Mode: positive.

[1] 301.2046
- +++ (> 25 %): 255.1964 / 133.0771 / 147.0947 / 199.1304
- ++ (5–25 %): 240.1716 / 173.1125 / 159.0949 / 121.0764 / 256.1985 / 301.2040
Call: Fragments with one fitting formula: 121.0764 C7H9N2+. No formula scored well. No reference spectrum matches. tR 5.2 min.

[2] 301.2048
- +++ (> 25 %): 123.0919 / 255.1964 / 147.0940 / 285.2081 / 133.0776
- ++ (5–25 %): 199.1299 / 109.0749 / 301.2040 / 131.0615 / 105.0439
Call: Fragments with one fitting formula: 123.0919 C7H11N2+. No formula scored well. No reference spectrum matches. tR 5.2 min.

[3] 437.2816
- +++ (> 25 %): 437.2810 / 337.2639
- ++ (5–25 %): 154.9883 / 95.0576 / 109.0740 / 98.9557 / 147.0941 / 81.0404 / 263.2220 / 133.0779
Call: No formula scored well. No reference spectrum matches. tR 5.2 min.

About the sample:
Source given for the study: Several mushrooms species
Mass spectrometer: impact HD
Material: mushroom fruiting body tissue
Setting: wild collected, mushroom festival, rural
Extract: methanol
Title: Mount Pisgah Mushrooms 2019 Samples
MassIVE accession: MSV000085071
